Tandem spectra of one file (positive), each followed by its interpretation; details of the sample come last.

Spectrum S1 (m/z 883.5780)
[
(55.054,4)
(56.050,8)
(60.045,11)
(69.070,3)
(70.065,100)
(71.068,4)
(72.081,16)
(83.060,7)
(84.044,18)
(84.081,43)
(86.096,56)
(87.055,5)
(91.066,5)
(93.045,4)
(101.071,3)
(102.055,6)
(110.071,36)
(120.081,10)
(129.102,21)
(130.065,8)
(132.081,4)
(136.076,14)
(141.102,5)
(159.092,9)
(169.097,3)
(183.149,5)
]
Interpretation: Fragments with one fitting formula: 159.092 C10H11N2+, 136.076 C8H10NO+, 130.065 C9H8N+, 129.102 C6H13N2O+, 120.081 C8H10N+, 110.071 C5H8N3+, 102.055 C4H8NO2+, 87.055 C3H7N2O+, 86.096 C5H12N+, 84.081 C5H10N+, 84.044 C4H6NO+, 83.060 C4H7N2+, 72.081 C4H10N+, 70.065 C4H8N+, 60.045 C2H6NO+, 56.050 C3H6N+. Formula: undetermined. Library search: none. Elutes at 4.8 min.

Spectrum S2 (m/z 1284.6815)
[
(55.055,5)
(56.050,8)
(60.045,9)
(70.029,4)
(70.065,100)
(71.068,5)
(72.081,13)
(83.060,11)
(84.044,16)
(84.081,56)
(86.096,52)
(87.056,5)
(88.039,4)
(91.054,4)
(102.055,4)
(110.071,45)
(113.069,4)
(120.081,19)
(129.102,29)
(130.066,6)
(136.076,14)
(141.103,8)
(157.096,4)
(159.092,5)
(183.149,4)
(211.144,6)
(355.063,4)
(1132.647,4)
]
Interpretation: Fragments with one fitting formula: 141.103 C7H13N2O+, 136.076 C8H10NO+, 130.066 C9H8N+, 129.102 C6H13N2O+, 120.081 C8H10N+, 110.071 C5H8N3+, 86.096 C5H12N+, 84.081 C5H10N+, 84.044 C4H6NO+, 83.060 C4H7N2+, 72.081 C4H10N+, 70.065 C4H8N+, 60.045 C2H6NO+, 56.050 C3H6N+. Formula: undetermined. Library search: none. Elutes at 4.9 min.

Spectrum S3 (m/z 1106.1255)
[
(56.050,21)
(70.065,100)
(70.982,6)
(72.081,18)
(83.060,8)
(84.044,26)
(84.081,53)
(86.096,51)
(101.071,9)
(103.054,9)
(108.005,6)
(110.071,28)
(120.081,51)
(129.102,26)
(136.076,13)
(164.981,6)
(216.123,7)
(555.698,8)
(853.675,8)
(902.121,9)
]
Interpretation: Fragments with one fitting formula: 136.076 C8H10NO+, 129.102 C6H13N2O+, 120.081 C8H10N+, 110.071 C5H8N3+, 103.054 C8H7+, 101.071 C4H9N2O+, 86.096 C5H12N+, 84.081 C5H10N+, 84.044 C4H6NO+, 83.060 C4H7N2+, 72.081 C4H10N+, 70.065 C4H8N+, 56.050 C3H6N+. Formula: undetermined. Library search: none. Elutes at 4.9 min.

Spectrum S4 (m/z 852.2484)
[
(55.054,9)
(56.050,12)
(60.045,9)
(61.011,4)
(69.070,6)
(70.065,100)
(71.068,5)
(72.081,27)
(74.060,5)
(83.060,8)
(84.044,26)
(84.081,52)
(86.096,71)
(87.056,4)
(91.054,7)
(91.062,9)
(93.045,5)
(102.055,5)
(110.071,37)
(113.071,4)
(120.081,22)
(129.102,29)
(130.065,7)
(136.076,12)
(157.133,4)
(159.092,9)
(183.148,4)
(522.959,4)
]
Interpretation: Fragments with one fitting formula: 159.092 C10H11N2+, 136.076 C8H10NO+, 130.065 C9H8N+, 129.102 C6H13N2O+, 120.081 C8H10N+, 110.071 C5H8N3+, 93.045 C5H5N2+, 91.054 C7H7+, 86.096 C5H12N+, 84.081 C5H10N+, 84.044 C4H6NO+, 83.060 C4H7N2+, 74.060 C3H8NO+, 72.081 C4H10N+, 70.065 C4H8N+, 69.070 C5H9+, 60.045 C2H6NO+, 56.050 C3H6N+, 55.054 C4H7+. Formula: undetermined. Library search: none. Elutes at 4.9 min.

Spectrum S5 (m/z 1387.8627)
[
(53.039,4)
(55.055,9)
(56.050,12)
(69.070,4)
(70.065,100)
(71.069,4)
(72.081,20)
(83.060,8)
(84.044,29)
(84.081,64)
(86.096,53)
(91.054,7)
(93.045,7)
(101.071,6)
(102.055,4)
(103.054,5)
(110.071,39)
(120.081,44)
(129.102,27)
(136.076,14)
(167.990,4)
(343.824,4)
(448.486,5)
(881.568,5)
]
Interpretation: Fragments with one fitting formula: 129.102 C6H13N2O+, 120.081 C8H10N+, 110.071 C5H8N3+, 103.054 C8H7+, 101.071 C4H9N2O+, 93.045 C5H5N2+, 91.054 C7H7+, 86.096 C5H12N+, 84.081 C5H10N+, 84.044 C4H6NO+, 83.060 C4H7N2+, 72.081 C4H10N+, 70.065 C4H8N+, 56.050 C3H6N+, 55.055 C4H7+. Formula: undetermined. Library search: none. Elutes at 4.9 min.

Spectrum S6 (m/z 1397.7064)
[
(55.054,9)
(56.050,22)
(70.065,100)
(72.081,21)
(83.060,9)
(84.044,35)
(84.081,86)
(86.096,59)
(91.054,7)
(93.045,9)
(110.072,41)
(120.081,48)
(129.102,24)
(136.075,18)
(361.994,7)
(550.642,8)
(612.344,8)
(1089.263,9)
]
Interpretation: Fragments with one fitting formula: 136.075 C8H10NO+, 129.102 C6H13N2O+, 120.081 C8H10N+, 110.072 C5H8N3+, 93.045 C5H5N2+, 91.054 C7H7+, 86.096 C5H12N+, 84.081 C5H10N+, 84.044 C4H6NO+, 83.060 C4H7N2+, 72.081 C4H10N+, 70.065 C4H8N+, 56.050 C3H6N+, 55.054 C4H7+. Formula: undetermined. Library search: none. Elutes at 4.9 min.

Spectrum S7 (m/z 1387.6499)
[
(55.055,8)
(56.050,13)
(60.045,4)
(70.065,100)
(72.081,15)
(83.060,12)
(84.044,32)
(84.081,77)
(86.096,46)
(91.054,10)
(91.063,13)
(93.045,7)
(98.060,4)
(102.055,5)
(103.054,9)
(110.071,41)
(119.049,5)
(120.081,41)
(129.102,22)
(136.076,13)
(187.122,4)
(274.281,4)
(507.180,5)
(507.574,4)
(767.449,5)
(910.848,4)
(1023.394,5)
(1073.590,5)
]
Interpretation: Fragments with one fitting formula: 136.076 C8H10NO+, 129.102 C6H13N2O+, 120.081 C8H10N+, 110.071 C5H8N3+, 103.054 C8H7+, 102.055 C4H8NO2+, 93.045 C5H5N2+, 91.054 C7H7+, 86.096 C5H12N+, 84.081 C5H10N+, 84.044 C4H6NO+, 83.060 C4H7N2+, 72.081 C4H10N+, 70.065 C4H8N+, 56.050 C3H6N+, 55.055 C4H7+. Formula: undetermined. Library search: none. Elutes at 4.9 min.

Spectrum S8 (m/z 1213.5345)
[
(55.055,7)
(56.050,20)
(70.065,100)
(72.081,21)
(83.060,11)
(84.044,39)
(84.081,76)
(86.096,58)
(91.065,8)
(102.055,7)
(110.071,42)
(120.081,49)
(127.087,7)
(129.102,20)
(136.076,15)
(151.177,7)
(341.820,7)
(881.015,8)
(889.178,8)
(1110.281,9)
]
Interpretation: Fragments with one fitting formula: 136.076 C8H10NO+, 129.102 C6H13N2O+, 127.087 C6H11N2O+, 120.081 C8H10N+, 110.071 C5H8N3+, 102.055 C4H8NO2+, 86.096 C5H12N+, 84.081 C5H10N+, 84.044 C4H6NO+, 83.060 C4H7N2+, 72.081 C4H10N+, 70.065 C4H8N+, 56.050 C3H6N+, 55.055 C4H7+. Formula: undetermined. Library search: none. Elutes at 4.9 min.

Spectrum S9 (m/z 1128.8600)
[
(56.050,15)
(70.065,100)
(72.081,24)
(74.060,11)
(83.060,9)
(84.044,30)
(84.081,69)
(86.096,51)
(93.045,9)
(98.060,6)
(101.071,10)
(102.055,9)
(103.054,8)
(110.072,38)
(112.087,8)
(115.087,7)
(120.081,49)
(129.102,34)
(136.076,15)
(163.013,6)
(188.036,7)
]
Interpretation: Fragments with one fitting formula: 136.076 C8H10NO+, 129.102 C6H13N2O+, 120.081 C8H10N+, 115.087 C5H11N2O+, 103.054 C8H7+, 102.055 C4H8NO2+, 101.071 C4H9N2O+, 93.045 C5H5N2+, 86.096 C5H12N+, 84.081 C5H10N+, 84.044 C4H6NO+, 83.060 C4H7N2+, 74.060 C3H8NO+, 72.081 C4H10N+, 70.065 C4H8N+, 56.050 C3H6N+. Formula: undetermined. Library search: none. Elutes at 4.9 min.

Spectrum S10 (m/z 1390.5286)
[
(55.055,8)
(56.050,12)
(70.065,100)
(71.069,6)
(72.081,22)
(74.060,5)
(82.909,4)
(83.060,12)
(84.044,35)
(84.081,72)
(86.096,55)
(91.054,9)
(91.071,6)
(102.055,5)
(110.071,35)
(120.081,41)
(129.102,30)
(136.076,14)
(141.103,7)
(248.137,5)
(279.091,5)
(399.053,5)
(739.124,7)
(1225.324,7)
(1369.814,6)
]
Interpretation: Fragments with one fitting formula: 141.103 C7H13N2O+, 136.076 C8H10NO+, 129.102 C6H13N2O+, 120.081 C8H10N+, 110.071 C5H8N3+, 91.054 C7H7+, 86.096 C5H12N+, 84.081 C5H10N+, 84.044 C4H6NO+, 83.060 C4H7N2+, 72.081 C4H10N+, 70.065 C4H8N+, 56.050 C3H6N+, 55.055 C4H7+. Formula: undetermined. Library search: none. Elutes at 4.9 min.

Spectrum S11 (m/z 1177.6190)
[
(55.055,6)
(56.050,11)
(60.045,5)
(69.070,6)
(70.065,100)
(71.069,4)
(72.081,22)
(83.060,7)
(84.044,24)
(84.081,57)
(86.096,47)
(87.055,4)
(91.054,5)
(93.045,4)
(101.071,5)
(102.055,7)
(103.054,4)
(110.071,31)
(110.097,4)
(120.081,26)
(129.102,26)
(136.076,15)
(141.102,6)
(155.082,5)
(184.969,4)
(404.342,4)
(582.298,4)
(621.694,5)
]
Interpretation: Fragments with one fitting formula: 141.102 C7H13N2O+, 136.076 C8H10NO+, 129.102 C6H13N2O+, 120.081 C8H10N+, 110.071 C5H8N3+, 102.055 C4H8NO2+, 101.071 C4H9N2O+, 91.054 C7H7+, 86.096 C5H12N+, 84.081 C5H10N+, 84.044 C4H6NO+, 83.060 C4H7N2+, 72.081 C4H10N+, 70.065 C4H8N+, 69.070 C5H9+, 56.050 C3H6N+, 55.055 C4H7+. Formula: undetermined. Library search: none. Elutes at 4.9 min.

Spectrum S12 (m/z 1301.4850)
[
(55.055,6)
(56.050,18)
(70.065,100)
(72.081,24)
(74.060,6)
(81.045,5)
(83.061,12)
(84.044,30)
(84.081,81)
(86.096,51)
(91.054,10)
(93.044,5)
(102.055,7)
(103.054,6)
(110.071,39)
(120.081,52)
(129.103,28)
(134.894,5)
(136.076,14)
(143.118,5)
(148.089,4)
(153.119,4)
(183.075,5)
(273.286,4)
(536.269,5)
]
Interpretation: Fragments with one fitting formula: 136.076 C8H10NO+, 129.103 C6H13N2O+, 120.081 C8H10N+, 110.071 C5H8N3+, 103.054 C8H7+, 102.055 C4H8NO2+, 91.054 C7H7+, 86.096 C5H12N+, 84.081 C5H10N+, 84.044 C4H6NO+, 83.061 C4H7N2+, 74.060 C3H8NO+, 72.081 C4H10N+, 70.065 C4H8N+, 56.050 C3H6N+, 55.055 C4H7+. Formula: undetermined. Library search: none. Elutes at 4.9 min.

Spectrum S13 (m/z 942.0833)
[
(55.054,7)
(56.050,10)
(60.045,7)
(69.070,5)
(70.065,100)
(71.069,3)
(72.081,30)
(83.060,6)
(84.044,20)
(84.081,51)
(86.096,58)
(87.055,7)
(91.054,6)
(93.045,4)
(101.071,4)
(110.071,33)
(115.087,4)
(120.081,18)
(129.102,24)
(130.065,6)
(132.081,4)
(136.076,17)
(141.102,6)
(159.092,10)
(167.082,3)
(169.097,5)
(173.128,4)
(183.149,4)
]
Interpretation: Fragments with one fitting formula: 159.092 C10H11N2+, 141.102 C7H13N2O+, 136.076 C8H10NO+, 130.065 C9H8N+, 129.102 C6H13N2O+, 120.081 C8H10N+, 110.071 C5H8N3+, 91.054 C7H7+, 87.055 C3H7N2O+, 86.096 C5H12N+, 84.081 C5H10N+, 84.044 C4H6NO+, 83.060 C4H7N2+, 72.081 C4H10N+, 70.065 C4H8N+, 60.045 C2H6NO+, 56.050 C3H6N+, 55.054 C4H7+. Formula: undetermined. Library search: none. Elutes at 4.9 min.

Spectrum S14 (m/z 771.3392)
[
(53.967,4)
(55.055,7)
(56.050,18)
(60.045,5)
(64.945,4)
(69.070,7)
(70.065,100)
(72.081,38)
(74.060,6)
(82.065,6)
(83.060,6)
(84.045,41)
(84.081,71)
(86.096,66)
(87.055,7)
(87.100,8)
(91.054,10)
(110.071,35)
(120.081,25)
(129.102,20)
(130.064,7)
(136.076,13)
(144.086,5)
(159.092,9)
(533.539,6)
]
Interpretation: Fragments with one fitting formula: 159.092 C10H11N2+, 136.076 C8H10NO+, 129.102 C6H13N2O+, 120.081 C8H10N+, 110.071 C5H8N3+, 91.054 C7H7+, 87.055 C3H7N2O+, 86.096 C5H12N+, 84.081 C5H10N+, 84.045 C4H6NO+, 83.060 C4H7N2+, 82.065 C5H8N+, 74.060 C3H8NO+, 72.081 C4H10N+, 70.065 C4H8N+, 69.070 C5H9+, 56.050 C3H6N+, 55.055 C4H7+. Formula: undetermined. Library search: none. Elutes at 4.9 min.

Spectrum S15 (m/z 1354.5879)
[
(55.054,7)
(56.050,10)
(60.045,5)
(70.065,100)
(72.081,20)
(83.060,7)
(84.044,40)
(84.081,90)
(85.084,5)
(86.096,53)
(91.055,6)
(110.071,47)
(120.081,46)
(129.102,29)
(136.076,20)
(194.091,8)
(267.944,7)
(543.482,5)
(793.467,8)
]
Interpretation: Fragments with one fitting formula: 136.076 C8H10NO+, 129.102 C6H13N2O+, 120.081 C8H10N+, 110.071 C5H8N3+, 91.055 C7H7+, 86.096 C5H12N+, 84.081 C5H10N+, 84.044 C4H6NO+, 83.060 C4H7N2+, 72.081 C4H10N+, 70.065 C4H8N+, 60.045 C2H6NO+, 56.050 C3H6N+, 55.054 C4H7+. Formula: undetermined. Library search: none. Elutes at 4.9 min.

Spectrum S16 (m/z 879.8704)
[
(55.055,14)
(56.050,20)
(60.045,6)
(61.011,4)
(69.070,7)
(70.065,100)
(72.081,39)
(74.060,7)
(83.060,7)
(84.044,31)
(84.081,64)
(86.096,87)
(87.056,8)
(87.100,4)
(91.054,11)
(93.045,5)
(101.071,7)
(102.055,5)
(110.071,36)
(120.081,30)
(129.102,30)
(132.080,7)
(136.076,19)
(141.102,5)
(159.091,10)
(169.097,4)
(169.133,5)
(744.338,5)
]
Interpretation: Fragments with one fitting formula: 159.091 C10H11N2+, 141.102 C7H13N2O+, 136.076 C8H10NO+, 132.080 C9H10N+, 129.102 C6H13N2O+, 120.081 C8H10N+, 110.071 C5H8N3+, 102.055 C4H8NO2+, 101.071 C4H9N2O+, 91.054 C7H7+, 87.056 C3H7N2O+, 86.096 C5H12N+, 84.081 C5H10N+, 84.044 C4H6NO+, 83.060 C4H7N2+, 74.060 C3H8NO+, 72.081 C4H10N+, 70.065 C4H8N+, 69.070 C5H9+, 60.045 C2H6NO+, 56.050 C3H6N+, 55.055 C4H7+. Formula: undetermined. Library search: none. Elutes at 4.9 min.

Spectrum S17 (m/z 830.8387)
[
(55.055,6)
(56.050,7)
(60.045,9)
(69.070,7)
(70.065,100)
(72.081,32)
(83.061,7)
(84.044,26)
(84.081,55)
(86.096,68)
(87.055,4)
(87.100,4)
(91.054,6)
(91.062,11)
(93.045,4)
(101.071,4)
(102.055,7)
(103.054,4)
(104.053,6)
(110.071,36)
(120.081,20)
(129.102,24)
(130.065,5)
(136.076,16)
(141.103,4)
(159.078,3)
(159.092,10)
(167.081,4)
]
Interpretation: Fragments with one fitting formula: 159.092 C10H11N2+, 136.076 C8H10NO+, 130.065 C9H8N+, 129.102 C6H13N2O+, 120.081 C8H10N+, 110.071 C5H8N3+, 102.055 C4H8NO2+, 91.054 C7H7+, 86.096 C5H12N+, 84.081 C5H10N+, 84.044 C4H6NO+, 83.061 C4H7N2+, 72.081 C4H10N+, 70.065 C4H8N+, 69.070 C5H9+, 60.045 C2H6NO+, 56.050 C3H6N+, 55.055 C4H7+. Formula: undetermined. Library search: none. Elutes at 5.0 min.

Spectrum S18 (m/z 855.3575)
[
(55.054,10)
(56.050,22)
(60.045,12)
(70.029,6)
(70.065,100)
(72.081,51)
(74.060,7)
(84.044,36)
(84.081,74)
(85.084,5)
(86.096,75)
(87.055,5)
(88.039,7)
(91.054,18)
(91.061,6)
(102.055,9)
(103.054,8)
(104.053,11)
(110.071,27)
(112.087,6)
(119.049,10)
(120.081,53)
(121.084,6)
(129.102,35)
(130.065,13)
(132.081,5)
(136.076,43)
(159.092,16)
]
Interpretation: Fragments with one fitting formula: 159.092 C10H11N2+, 136.076 C8H10NO+, 132.081 C9H10N+, 130.065 C9H8N+, 129.102 C6H13N2O+, 120.081 C8H10N+, 112.087 C5H10N3+, 110.071 C5H8N3+, 103.054 C8H7+, 102.055 C4H8NO2+, 91.054 C7H7+, 88.039 C3H6NO2+, 87.055 C3H7N2O+, 86.096 C5H12N+, 84.081 C5H10N+, 84.044 C4H6NO+, 74.060 C3H8NO+, 72.081 C4H10N+, 70.065 C4H8N+, 70.029 C3H4NO+, 60.045 C2H6NO+, 56.050 C3H6N+, 55.054 C4H7+. Formula: undetermined. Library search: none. Elutes at 5.0 min.

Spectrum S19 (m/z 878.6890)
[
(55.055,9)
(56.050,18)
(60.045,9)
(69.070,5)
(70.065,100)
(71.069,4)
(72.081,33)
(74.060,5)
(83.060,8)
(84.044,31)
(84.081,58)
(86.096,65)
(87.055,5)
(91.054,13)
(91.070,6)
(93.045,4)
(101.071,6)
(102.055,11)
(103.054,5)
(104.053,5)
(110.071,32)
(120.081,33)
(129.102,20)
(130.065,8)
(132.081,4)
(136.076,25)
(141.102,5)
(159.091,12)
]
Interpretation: Fragments with one fitting formula: 159.091 C10H11N2+, 141.102 C7H13N2O+, 136.076 C8H10NO+, 130.065 C9H8N+, 129.102 C6H13N2O+, 120.081 C8H10N+, 110.071 C5H8N3+, 102.055 C4H8NO2+, 101.071 C4H9N2O+, 91.054 C7H7+, 86.096 C5H12N+, 84.081 C5H10N+, 84.044 C4H6NO+, 83.060 C4H7N2+, 72.081 C4H10N+, 70.065 C4H8N+, 60.045 C2H6NO+, 56.050 C3H6N+, 55.055 C4H7+. Formula: undetermined. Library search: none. Elutes at 5.0 min.

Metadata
Species: Mus musculus
Instrument: Q Exactive
Study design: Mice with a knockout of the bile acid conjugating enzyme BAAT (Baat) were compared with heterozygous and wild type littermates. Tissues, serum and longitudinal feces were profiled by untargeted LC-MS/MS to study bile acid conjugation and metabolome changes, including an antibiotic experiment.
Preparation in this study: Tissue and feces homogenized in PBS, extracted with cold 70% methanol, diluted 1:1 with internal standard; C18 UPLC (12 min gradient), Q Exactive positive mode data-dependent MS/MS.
Extract: 70% methanol
Material: cecum
Title: BAAT knockout mouse metabolome
MassIVE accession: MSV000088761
